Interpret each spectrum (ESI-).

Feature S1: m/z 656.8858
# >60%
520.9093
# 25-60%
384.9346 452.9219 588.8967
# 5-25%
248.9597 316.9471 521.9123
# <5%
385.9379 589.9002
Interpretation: Reads as inorganic or metal-containing ion. (p = 0.80). Energy setting: 35.

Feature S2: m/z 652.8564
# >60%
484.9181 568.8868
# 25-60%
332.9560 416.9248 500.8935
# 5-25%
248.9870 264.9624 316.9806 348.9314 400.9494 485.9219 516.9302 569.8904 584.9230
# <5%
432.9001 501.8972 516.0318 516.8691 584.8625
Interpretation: Reads as inorganic or metal-containing ion. (p = 0.65). Energy setting: 35.

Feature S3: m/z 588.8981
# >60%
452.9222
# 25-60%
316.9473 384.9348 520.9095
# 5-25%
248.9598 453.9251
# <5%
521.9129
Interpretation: Reads as inorganic or metal-containing ion. (p = 0.80). Energy setting: 35.

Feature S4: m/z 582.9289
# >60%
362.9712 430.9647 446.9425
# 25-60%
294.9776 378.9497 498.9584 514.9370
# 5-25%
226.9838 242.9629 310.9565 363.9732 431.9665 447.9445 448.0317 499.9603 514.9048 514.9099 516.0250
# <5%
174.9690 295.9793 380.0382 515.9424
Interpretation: Reads as inorganic or metal-containing ion. (p = 0.65). Energy setting: 35.

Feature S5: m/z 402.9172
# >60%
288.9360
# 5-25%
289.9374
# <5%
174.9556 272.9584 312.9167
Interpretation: Reads as inorganic or metal-containing ion. (p = 0.80). Energy setting: 35.

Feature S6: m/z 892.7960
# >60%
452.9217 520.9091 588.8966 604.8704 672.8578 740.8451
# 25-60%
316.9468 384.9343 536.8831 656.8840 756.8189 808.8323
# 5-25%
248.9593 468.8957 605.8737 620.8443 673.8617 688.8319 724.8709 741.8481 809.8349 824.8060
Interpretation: Reads as salt cluster ion (C13H9O22F6Na8K2-). (p = 0.61). Energy setting: 35.

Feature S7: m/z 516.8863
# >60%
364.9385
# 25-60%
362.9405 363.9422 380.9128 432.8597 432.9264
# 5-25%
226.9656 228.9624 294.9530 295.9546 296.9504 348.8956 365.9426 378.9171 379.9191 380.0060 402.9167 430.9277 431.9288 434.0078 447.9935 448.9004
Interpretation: Reads as inorganic or metal-containing ion. (p = 0.65). Energy setting: 35.

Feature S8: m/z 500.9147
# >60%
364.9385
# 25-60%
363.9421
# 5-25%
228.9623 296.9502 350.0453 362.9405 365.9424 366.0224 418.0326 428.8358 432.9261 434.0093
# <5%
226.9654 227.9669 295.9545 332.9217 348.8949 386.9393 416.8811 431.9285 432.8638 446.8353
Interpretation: Reads as inorganic or metal-containing ion. (p = 0.80). Energy setting: 35.

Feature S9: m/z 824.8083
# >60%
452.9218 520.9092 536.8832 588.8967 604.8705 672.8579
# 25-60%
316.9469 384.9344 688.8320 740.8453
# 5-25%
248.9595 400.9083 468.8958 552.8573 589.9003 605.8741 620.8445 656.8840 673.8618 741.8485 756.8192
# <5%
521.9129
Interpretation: Reads as salt cluster ion (C12H8O20F6Na7K2-). (p = 0.59). Energy setting: 35.

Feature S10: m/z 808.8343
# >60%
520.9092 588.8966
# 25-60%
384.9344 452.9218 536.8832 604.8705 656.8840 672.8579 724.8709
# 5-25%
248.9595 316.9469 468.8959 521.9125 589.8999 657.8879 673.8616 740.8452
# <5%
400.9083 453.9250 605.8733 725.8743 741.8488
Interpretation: Reads as salt cluster ion (C12H12O24Na10K-). (p = 0.57). Energy setting: 35.

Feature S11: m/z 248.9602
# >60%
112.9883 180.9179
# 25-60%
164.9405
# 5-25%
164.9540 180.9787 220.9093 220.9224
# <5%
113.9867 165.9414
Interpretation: Reads as inorganic or metal-containing ion. (p = 0.65). Energy setting: 35.

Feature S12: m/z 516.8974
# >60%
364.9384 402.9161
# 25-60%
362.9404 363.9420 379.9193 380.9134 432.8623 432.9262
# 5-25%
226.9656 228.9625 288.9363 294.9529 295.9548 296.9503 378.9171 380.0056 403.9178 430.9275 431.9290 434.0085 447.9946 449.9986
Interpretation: Reads as inorganic or metal-containing ion. (p = 0.80). Energy setting: 35.

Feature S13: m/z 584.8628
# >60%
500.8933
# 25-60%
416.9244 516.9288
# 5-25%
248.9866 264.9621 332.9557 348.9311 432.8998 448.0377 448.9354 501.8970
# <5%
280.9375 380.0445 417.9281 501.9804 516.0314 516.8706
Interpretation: Reads as inorganic or metal-containing ion. (p = 0.65). Energy setting: 35.

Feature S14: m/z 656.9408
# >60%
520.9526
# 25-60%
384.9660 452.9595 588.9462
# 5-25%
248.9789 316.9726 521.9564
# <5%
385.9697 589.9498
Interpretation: Reads as inorganic or metal-containing ion. (p = 0.65). Energy setting: 35.

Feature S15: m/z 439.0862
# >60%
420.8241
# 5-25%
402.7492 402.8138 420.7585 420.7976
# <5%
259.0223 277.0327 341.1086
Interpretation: Reads as inorganic or metal-containing ion. (p = 0.65). Energy setting: 35.

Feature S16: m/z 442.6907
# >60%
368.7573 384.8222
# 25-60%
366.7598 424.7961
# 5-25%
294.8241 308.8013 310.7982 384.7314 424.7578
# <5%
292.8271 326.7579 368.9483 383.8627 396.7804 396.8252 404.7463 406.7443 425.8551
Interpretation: Reads as inorganic or metal-containing ion. (p = 0.65). Energy setting: 35.

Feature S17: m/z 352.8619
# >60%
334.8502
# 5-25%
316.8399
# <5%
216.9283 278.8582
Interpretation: Reads as inorganic or metal-containing ion. (p = 0.65). Energy setting: 35.

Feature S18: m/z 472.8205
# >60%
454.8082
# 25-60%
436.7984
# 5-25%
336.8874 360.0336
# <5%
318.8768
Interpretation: Reads as inorganic or metal-containing ion. (p = 0.65). Energy setting: 35.

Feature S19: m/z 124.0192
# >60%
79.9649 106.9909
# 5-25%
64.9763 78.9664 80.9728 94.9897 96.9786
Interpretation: Reads as inorganic or metal-containing ion. (p = 0.65). Energy setting: 35.

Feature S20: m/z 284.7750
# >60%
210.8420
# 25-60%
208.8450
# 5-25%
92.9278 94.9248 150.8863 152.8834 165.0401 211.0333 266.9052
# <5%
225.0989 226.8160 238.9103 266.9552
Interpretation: Reads as inorganic or metal-containing ion. (p = 0.65). Energy setting: 35.

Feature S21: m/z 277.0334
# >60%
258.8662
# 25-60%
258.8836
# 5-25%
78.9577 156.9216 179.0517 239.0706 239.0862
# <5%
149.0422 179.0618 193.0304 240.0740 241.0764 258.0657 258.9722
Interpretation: Composition C6H14O10P-; not identified further. A better scan would help confirm this. Some main peaks are unassigned, so the spectrum may be mixed. Energy setting: 35.

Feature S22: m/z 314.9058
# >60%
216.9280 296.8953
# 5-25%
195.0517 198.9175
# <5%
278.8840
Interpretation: Reads as inorganic or metal-containing ion. (p = 0.65). Energy setting: 35.
